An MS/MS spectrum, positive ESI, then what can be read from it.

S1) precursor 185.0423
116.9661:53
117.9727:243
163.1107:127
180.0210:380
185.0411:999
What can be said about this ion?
Best ion formula, uncertain: C12H9S+. Retention time: 50 s.

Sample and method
Organism: Homo sapiens
Mass spectrometer: maXis
Preparation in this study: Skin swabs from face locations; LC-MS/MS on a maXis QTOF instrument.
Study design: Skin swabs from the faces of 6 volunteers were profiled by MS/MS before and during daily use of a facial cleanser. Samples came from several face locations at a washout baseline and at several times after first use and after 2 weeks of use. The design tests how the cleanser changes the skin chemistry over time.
Material: facial skin swab
Treatment: Colgate facial cleanser
Time: day 14, 0 hours after use
Dataset: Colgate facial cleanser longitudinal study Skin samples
